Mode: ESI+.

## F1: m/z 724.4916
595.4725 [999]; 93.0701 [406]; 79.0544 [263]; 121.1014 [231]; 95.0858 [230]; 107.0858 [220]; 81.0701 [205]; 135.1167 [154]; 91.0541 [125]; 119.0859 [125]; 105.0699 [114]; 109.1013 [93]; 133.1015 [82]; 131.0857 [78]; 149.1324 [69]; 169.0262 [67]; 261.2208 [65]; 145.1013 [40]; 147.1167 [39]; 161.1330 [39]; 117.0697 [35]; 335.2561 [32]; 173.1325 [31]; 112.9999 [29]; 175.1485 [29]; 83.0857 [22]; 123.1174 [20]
Best ion formula, uncertain: C40H71NO8P+. Eluted at 6.2 min.
Assigned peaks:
- m/z 261.2208 C18H29O+
- m/z 169.0262 C4H10O5P+
- m/z 149.1324 C11H17+
- m/z 145.1013 C11H13+
- m/z 135.1167 C10H15+
- m/z 133.1015 C10H13+
- m/z 131.0857 C10H11+
- m/z 119.0859 C9H11+
- m/z 109.1013 C8H13+
- m/z 107.0858 C8H11+
- m/z 105.0699 C8H9+
- m/z 95.0858 C7H11+
- m/z 93.0701 C7H9+
- m/z 91.0541 C7H7+
- m/z 81.0701 C6H9+
- m/z 79.0544 C6H7+

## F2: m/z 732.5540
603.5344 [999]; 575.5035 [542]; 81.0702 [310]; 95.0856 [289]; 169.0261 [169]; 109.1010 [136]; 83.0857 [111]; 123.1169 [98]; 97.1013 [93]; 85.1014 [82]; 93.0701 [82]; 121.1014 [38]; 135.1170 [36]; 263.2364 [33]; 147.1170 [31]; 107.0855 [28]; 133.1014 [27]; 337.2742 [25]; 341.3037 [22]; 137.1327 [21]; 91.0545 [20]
Ion C40H79NO8P+, likely [M+NH4]+ of C40H75O8P; structure open. Class: Glycerophospholipids. Eluted at 6.1 min.
Chance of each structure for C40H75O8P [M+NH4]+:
- CCCCCC=CCC=CCCCCCCCC(=O)OC(COC(=O)CCCCCCCCCCCCCCC)COP(=O)(O)OCCC (30%)
- CCCCCC=CCC=CCCCCCCCCCC(=O)OC(COC(=O)CCCCCCCCCCCCCCC)COP(=O)(O)OC (15%)
- CCCCCCCCC=CCCCCCCCC(=O)OCC(COP(=O)(O)OC)OC(=O)CCCCCCCC=CCCCCCCCC (12%)
- other (43%)
Assigned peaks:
- m/z 603.5344 C39H71O4+
- m/z 575.5035 C37H67O4+
- m/z 169.0261 C4H10O5P+
- m/z 123.1169 C9H15+
- m/z 109.1010 C8H13+
- m/z 97.1013 C7H13+
- m/z 95.0856 C7H11+
- m/z 93.0701 C7H9+
- m/z 85.1014 C6H13+
- m/z 83.0857 C6H11+
- m/z 81.0702 C6H9+

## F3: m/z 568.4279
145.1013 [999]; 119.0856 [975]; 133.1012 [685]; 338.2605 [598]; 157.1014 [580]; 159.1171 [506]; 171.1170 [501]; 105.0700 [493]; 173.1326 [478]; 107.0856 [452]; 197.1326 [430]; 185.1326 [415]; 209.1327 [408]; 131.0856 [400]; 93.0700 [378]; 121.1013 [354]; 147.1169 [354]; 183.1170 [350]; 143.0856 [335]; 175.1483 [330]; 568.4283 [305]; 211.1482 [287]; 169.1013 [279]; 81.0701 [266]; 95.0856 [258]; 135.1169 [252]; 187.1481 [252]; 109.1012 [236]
Formula candidates: C36H59NO2P+ 0.13. Small ions: 173.1326 C13H17+, 171.1170 C13H15+, 169.1013 C13H13+, 159.1171 C12H15+, 157.1014 C12H13+, 147.1169 C11H15+, 145.1013 C11H13+, 143.0856 C11H11+, 135.1169 C10H15+, 133.1012 C10H13+, 131.0856 C10H11+, 119.0856 C9H11+, 109.1012 C8H13+, 107.0856 C8H11+, 105.0700 C8H9+, 95.0856 C7H11+, 93.0700 C7H9+, 81.0701 C6H9+. Eluted at 6.0 min.

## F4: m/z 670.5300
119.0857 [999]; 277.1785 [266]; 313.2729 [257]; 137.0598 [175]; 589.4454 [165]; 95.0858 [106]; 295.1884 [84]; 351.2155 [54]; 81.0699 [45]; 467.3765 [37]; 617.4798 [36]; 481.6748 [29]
Small ions: 119.0857 C9H11+, 95.0858 C7H11+. Eluted at 6.2 min.

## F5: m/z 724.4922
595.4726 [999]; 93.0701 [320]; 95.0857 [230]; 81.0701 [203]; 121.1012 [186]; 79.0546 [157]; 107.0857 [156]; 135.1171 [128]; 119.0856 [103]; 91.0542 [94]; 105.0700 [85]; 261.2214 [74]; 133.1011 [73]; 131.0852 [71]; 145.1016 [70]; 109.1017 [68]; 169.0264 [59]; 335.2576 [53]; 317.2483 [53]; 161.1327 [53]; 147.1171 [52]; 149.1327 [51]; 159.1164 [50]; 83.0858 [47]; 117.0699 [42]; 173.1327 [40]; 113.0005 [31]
Best ion formula, uncertain: C40H71NO8P+. Eluted at 6.3 min.
Assigned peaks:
- m/z 335.2576 C21H35O3+
- m/z 317.2483 C21H33O2+
- m/z 261.2214 C18H29O+
- m/z 173.1327 C13H17+
- m/z 169.0264 C4H10O5P+
- m/z 161.1327 C12H17+
- m/z 159.1164 C12H15+
- m/z 149.1327 C11H17+
- m/z 147.1171 C11H15+
- m/z 145.1016 C11H13+
- m/z 135.1171 C10H15+
- m/z 133.1011 C10H13+
- m/z 131.0852 C10H11+
- m/z 119.0856 C9H11+
- m/z 117.0699 C9H9+
- m/z 109.1017 C8H13+
- m/z 107.0857 C8H11+
- m/z 105.0700 C8H9+
- m/z 95.0857 C7H11+
- m/z 93.0701 C7H9+
- m/z 91.0542 C7H7+
- m/z 83.0858 C6H11+
- m/z 81.0701 C6H9+
- m/z 79.0546 C6H7+

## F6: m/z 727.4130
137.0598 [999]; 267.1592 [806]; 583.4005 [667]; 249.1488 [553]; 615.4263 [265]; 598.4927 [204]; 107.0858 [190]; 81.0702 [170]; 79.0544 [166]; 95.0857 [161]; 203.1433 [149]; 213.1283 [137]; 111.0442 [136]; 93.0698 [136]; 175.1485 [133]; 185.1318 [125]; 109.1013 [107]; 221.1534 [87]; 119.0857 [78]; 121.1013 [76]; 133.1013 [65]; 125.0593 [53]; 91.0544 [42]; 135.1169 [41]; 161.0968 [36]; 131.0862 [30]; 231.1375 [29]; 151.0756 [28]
Small ions: 133.1013 C10H13+, 119.0857 C9H11+, 111.0442 C6H7O2+, 109.1013 C8H13+, 107.0858 C8H11+, 95.0857 C7H11+, 93.0698 C7H9+, 81.0702 C6H9+, 79.0544 C6H7+. Eluted at 5.8 min.

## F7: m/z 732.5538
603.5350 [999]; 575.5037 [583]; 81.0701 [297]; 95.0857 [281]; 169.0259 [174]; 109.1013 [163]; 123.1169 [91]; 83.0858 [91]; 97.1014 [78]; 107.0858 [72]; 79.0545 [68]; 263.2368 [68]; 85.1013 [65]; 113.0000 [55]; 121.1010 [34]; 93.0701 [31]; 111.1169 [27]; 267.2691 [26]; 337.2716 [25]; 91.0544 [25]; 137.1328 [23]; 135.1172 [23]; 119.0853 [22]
Ion C40H79NO8P+, likely [M+NH4]+ of C40H75O8P; structure open. Class: Glycerophospholipids. Eluted at 6.2 min.
Chance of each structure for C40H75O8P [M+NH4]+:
- CCCCCC=CCC=CCCCCCCCC(=O)OC(COC(=O)CCCCCCCCCCCCCCC)COP(=O)(O)OCCC (30%)
- CCCCCC=CCC=CCCCCCCCCCC(=O)OC(COC(=O)CCCCCCCCCCCCCCC)COP(=O)(O)OC (15%)
- CCCCCCCCC=CCCCCCCCC(=O)OCC(COP(=O)(O)OC)OC(=O)CCCCCCCC=CCCCCCCCC (12%)
- other (43%)
Assigned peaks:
- m/z 603.5350 C39H71O4+
- m/z 575.5037 C37H67O4+
- m/z 263.2368 C18H31O+
- m/z 169.0259 C4H10O5P+
- m/z 123.1169 C9H15+
- m/z 113.0000 CH6O4P+
- m/z 109.1013 C8H13+
- m/z 107.0858 C8H11+
- m/z 97.1014 C7H13+
- m/z 95.0857 C7H11+
- m/z 85.1013 C6H13+
- m/z 83.0858 C6H11+
- m/z 81.0701 C6H9+
- m/z 79.0545 C6H7+

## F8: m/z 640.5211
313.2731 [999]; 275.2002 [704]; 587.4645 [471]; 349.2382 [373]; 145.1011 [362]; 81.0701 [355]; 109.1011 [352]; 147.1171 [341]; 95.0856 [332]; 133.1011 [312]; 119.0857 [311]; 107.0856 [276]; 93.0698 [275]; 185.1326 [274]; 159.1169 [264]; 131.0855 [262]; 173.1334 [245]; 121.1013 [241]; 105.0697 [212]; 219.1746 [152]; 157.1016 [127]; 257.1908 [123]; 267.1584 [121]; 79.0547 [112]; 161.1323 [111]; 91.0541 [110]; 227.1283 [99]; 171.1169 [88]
Small ions: 173.1334 C13H17+, 171.1169 C13H15+, 161.1323 C12H17+, 159.1169 C12H15+, 157.1016 C12H13+, 147.1171 C11H15+, 145.1011 C11H13+, 133.1011 C10H13+, 131.0855 C10H11+, 119.0857 C9H11+, 109.1011 C8H13+, 107.0856 C8H11+, 105.0697 C8H9+, 95.0856 C7H11+, 93.0698 C7H9+, 91.0541 C7H7+, 81.0701 C6H9+, 79.0547 C6H7+. Eluted at 6.1 min.

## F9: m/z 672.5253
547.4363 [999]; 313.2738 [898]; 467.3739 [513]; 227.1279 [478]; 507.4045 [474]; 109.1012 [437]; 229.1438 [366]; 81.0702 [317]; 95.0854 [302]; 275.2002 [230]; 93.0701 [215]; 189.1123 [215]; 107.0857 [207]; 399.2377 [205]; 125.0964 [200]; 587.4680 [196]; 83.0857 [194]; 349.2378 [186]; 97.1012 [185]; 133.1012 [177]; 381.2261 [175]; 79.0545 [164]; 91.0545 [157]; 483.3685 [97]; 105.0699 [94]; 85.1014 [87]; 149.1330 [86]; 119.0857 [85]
Small ions: 149.1330 C11H17+, 133.1012 C10H13+, 125.0964 C8H13O+, 119.0857 C9H11+, 109.1012 C8H13+, 107.0857 C8H11+, 105.0699 C8H9+, 97.1012 C7H13+, 95.0854 C7H11+, 93.0701 C7H9+, 91.0545 C7H7+, 85.1014 C6H13+, 83.0857 C6H11+, 81.0702 C6H9+, 79.0545 C6H7+. Often a marker: 91.0545 (benzyl or tropylium); isomers are possible. Eluted at 6.0 min.

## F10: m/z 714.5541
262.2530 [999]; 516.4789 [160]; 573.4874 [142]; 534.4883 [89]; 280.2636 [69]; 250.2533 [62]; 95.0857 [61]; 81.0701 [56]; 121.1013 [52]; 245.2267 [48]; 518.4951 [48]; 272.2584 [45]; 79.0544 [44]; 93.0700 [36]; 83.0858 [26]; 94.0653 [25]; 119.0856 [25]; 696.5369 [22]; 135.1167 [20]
Tentatively the lipid HexCer 34:2;O3 (C40H75NO9, [M+H]+). Eluted at 6.3 min.
Assigned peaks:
- m/z 573.4874 C37H65O4+
- m/z 534.4883 C34H64NO3+
- m/z 518.4951 C34H64NO2+
- m/z 516.4789 C34H62NO2+
- m/z 280.2636 C18H34NO+
- m/z 272.2584 C16H34NO2+
- m/z 262.2530 C18H32N+
- m/z 250.2533 C17H32N+
- m/z 245.2267 C18H29+
- m/z 95.0857 C7H11+
- m/z 81.0701 C6H9+
- m/z 79.0544 C6H7+

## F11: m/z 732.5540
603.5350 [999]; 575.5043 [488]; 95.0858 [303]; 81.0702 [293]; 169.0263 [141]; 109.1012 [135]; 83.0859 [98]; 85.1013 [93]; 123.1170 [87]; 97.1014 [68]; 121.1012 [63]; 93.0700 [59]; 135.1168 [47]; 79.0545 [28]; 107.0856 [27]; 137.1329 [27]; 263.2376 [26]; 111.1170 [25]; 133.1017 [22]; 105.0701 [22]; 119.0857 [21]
Ion C40H79NO8P+, likely [M+NH4]+ of C40H75O8P; structure open. Class: Glycerophospholipids. Eluted at 6.0 min.
Chance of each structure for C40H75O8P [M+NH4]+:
- CCCCCC=CCC=CCCCCCCCC(=O)OC(COC(=O)CCCCCCCCCCCCCCC)COP(=O)(O)OCCC (30%)
- CCCCCC=CCC=CCCCCCCCCCC(=O)OC(COC(=O)CCCCCCCCCCCCCCC)COP(=O)(O)OC (15%)
- CCCCCCCCC=CCCCCCCCC(=O)OCC(COP(=O)(O)OC)OC(=O)CCCCCCCC=CCCCCCCCC (12%)
- other (43%)
Assigned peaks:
- m/z 603.5350 C39H71O4+
- m/z 575.5043 C37H67O4+
- m/z 169.0263 C4H10O5P+
- m/z 135.1168 C10H15+
- m/z 123.1170 C9H15+
- m/z 109.1012 C8H13+
- m/z 97.1014 C7H13+
- m/z 95.0858 C7H11+
- m/z 93.0700 C7H9+
- m/z 85.1013 C6H13+
- m/z 83.0859 C6H11+
- m/z 81.0702 C6H9+

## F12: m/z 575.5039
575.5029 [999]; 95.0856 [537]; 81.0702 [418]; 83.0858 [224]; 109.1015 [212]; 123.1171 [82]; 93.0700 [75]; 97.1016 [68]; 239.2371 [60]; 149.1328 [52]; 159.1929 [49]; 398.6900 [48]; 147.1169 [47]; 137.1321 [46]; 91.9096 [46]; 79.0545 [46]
Best ion formula, uncertain: C37H67O4+. The call may need more than this one scan. Eluted at 6.2 min.
Assigned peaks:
- m/z 575.5029 precursor
- m/z 239.2371 C16H31O+
- m/z 149.1328 C11H17+
- m/z 147.1169 C11H15+
- m/z 137.1321 C10H17+
- m/z 123.1171 C9H15+
- m/z 109.1015 C8H13+
- m/z 97.1016 C7H13+
- m/z 95.0856 C7H11+
- m/z 93.0700 C7H9+
- m/z 83.0858 C6H11+
- m/z 81.0702 C6H9+
- m/z 79.0545 C6H7+

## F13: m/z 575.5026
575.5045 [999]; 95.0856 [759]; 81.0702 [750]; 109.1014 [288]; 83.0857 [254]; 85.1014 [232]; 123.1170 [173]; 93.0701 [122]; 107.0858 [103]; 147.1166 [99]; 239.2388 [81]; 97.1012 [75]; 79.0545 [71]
Formula candidates: C37H67O4+ 0.64. Assuming C37H67O4+: fragments: 147.1166 C11H15+, 123.1170 C9H15+, 109.1014 C8H13+, 107.0858 C8H11+, 97.1012 C7H13+, 95.0856 C7H11+, 93.0701 C7H9+, 85.1014 C6H13+, 83.0857 C6H11+, 81.0702 C6H9+, 79.0545 C6H7+. Eluted at 6.0 min.

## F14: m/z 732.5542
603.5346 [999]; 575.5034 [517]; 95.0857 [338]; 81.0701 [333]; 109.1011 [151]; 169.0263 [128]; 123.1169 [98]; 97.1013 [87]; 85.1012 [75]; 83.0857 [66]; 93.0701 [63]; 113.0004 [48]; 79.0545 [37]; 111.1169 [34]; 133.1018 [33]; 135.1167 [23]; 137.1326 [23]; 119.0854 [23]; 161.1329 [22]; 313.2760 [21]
Ion C40H79NO8P+, likely [M+NH4]+ of C40H75O8P; structure open. Class: Glycerophospholipids. Eluted at 6.3 min.
Chance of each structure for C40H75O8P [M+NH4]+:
- CCCCCC=CCC=CCCCCCCCC(=O)OC(COC(=O)CCCCCCCCCCCCCCC)COP(=O)(O)OCCC (30%)
- CCCCCC=CCC=CCCCCCCCCCC(=O)OC(COC(=O)CCCCCCCCCCCCCCC)COP(=O)(O)OC (15%)
- CCCCCCCCC=CCCCCCCCC(=O)OCC(COP(=O)(O)OC)OC(=O)CCCCCCCC=CCCCCCCCC (12%)
- other (43%)
Assigned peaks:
- m/z 603.5346 C39H71O4+
- m/z 575.5034 C37H67O4+
- m/z 169.0263 C4H10O5P+
- m/z 123.1169 C9H15+
- m/z 113.0004 CH6O4P+
- m/z 109.1011 C8H13+
- m/z 97.1013 C7H13+
- m/z 95.0857 C7H11+
- m/z 93.0701 C7H9+
- m/z 85.1012 C6H13+
- m/z 83.0857 C6H11+
- m/z 81.0701 C6H9+

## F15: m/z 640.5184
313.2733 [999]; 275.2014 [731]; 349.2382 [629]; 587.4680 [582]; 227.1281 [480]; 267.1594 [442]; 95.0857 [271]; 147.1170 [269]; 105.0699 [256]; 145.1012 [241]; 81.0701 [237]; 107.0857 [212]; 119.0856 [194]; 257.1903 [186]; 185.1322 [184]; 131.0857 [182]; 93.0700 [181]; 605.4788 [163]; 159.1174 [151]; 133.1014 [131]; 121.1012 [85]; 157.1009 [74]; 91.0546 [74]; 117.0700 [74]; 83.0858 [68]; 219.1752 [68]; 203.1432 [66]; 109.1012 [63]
Best ion formula, uncertain: C37H70NO7+. Eluted at 6.0 min.
Assigned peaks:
- m/z 605.4788 C37H65O6+ (H2O + NH3 lost)
- m/z 587.4680 C37H63O5+ (2 H2O + NH3 lost)
- m/z 349.2382 C21H33O4+
- m/z 313.2733 C19H37O3+
- m/z 275.2014 C18H27O2+
- m/z 267.1594 C15H23O4+
- m/z 257.1903 C18H25O+
- m/z 227.1281 C12H19O4+
- m/z 219.1752 C15H23O+
- m/z 203.1432 C14H19O+
- m/z 185.1322 C14H17+
- m/z 159.1174 C12H15+
- m/z 157.1009 C12H13+
- m/z 147.1170 C11H15+
- m/z 145.1012 C11H13+
- m/z 133.1014 C10H13+
- m/z 131.0857 C10H11+
- m/z 119.0856 C9H11+
- m/z 117.0700 C9H9+
- m/z 109.1012 C8H13+
- m/z 107.0857 C8H11+
- m/z 105.0699 C8H9+
- m/z 95.0857 C7H11+
- m/z 93.0700 C7H9+
- m/z 91.0546 C7H7+
- m/z 83.0858 C6H11+
- m/z 81.0701 C6H9+

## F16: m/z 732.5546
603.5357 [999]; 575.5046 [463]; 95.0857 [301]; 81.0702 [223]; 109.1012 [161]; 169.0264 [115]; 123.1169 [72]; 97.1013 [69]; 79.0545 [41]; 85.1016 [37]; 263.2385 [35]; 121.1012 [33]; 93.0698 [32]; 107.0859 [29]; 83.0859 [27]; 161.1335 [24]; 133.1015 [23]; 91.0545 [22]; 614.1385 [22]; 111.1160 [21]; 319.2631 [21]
Ion C40H79NO8P+, likely [M+NH4]+ of C40H75O8P; structure open. Class: Glycerophospholipids. Eluted at 5.9 min.
Chance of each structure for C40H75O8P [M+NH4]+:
- CCCCCC=CCC=CCCCCCCCC(=O)OC(COC(=O)CCCCCCCCCCCCCCC)COP(=O)(O)OCCC (30%)
- CCCCCC=CCC=CCCCCCCCCCC(=O)OC(COC(=O)CCCCCCCCCCCCCCC)COP(=O)(O)OC (15%)
- CCCCCCCCC=CCCCCCCCC(=O)OCC(COP(=O)(O)OC)OC(=O)CCCCCCCC=CCCCCCCCC (12%)
- other (43%)
Assigned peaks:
- m/z 603.5357 C39H71O4+
- m/z 575.5046 C37H67O4+
- m/z 169.0264 C4H10O5P+
- m/z 123.1169 C9H15+
- m/z 109.1012 C8H13+
- m/z 97.1013 C7H13+
- m/z 95.0857 C7H11+
- m/z 81.0702 C6H9+
- m/z 79.0545 C6H7+

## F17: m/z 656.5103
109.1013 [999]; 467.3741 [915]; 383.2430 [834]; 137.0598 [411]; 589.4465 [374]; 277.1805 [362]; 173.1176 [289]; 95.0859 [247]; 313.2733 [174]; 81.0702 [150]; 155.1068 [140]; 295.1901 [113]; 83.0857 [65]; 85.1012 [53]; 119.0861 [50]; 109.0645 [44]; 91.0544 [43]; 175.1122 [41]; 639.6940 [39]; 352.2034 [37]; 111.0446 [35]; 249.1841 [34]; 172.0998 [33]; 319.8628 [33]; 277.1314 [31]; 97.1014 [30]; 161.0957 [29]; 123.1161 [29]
Best ion formula, uncertain: C37H70NO8+. Eluted at 6.2 min.
Assigned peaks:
- m/z 589.4465 C36H61O6+ (CH9NO2 lost)
- m/z 467.3741 C28H51O5+
- m/z 383.2430 C21H35O6+
- m/z 313.2733 C19H37O3+
- m/z 295.1901 C17H27O4+
- m/z 277.1805 C17H25O3+
- m/z 175.1122 C12H15O+
- m/z 173.1176 C9H17O3+
- m/z 155.1068 C9H15O2+
- m/z 137.0598 C8H9O2+
- m/z 119.0861 C9H11+
- m/z 109.1013 C8H13+
- m/z 109.0645 C7H9O+
- m/z 95.0859 C7H11+
- m/z 91.0544 C7H7+
- m/z 85.1012 C6H13+
- m/z 83.0857 C6H11+
- m/z 81.0702 C6H9+

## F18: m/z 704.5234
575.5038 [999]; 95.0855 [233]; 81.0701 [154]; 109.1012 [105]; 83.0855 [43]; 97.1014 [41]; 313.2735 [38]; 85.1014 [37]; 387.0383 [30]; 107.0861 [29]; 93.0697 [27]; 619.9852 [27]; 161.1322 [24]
Tentatively CCCCCC=CCC=CCCCCCCCC(=O)OC(COC(=O)CCCCCCCCCCCCCCC)COP(=O)(O)OC or a related isomer (C38H71O8P, [M+NH4]+). Class: Glycerophospholipids. Eluted at 6.3 min.
Chance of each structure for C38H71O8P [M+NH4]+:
- CCCCCC=CCC=CCCCCCCCC(=O)OC(COC(=O)CCCCCCCCCCCCCCC)COP(=O)(O)OC (54%)
- CCCCCC=CCC=CCCCCCCCC(=O)OCC(COP(=O)(O)OC)OC(=O)CCCCCCCCCCCCCCC (in silico) (4%)
- CCCCCC=CCCCCCCCC(=O)OCC(COP(=O)(O)OC)OC(=O)CCCCCCCC=CCCCCCCCCC (3%)
- other (39%)
Assigned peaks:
- m/z 575.5038 C37H67O4+
- m/z 109.1012 C8H13+
- m/z 97.1014 C7H13+
- m/z 95.0855 C7H11+
- m/z 83.0855 C6H11+
- m/z 81.0701 C6H9+

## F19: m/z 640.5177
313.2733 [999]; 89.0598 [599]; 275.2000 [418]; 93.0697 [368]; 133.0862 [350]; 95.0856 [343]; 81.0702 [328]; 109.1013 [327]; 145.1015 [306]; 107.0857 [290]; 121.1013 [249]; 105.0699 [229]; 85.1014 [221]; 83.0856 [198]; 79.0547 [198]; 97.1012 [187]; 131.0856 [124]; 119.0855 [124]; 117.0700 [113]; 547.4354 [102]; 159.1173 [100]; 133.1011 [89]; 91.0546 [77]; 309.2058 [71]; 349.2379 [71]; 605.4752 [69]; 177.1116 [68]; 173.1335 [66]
Best ion formula, uncertain: C37H70NO7+. Eluted at 6.2 min.
Assigned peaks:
- m/z 547.4354 C34H59O5+ (C3H11NO2 lost)
- m/z 349.2379 C21H33O4+
- m/z 313.2733 C19H37O3+
- m/z 309.2058 C18H29O4+
- m/z 275.2000 C18H27O2+
- m/z 173.1335 C13H17+
- m/z 159.1173 C12H15+
- m/z 145.1015 C11H13+
- m/z 133.1011 C10H13+
- m/z 131.0856 C10H11+
- m/z 119.0855 C9H11+
- m/z 117.0700 C9H9+
- m/z 109.1013 C8H13+
- m/z 107.0857 C8H11+
- m/z 105.0699 C8H9+
- m/z 97.1012 C7H13+
- m/z 95.0856 C7H11+
- m/z 93.0697 C7H9+
- m/z 91.0546 C7H7+
- m/z 85.1014 C6H13+
- m/z 83.0856 C6H11+
- m/z 81.0702 C6H9+
- m/z 79.0547 C6H7+

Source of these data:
Source: Cucumis melo
MS platform: Q Exactive
Treatment: uninoculated control
Time: 5 days
Material: root, start section
Study: bacterized roots
Keywords: Bacterized melon roots
Accession: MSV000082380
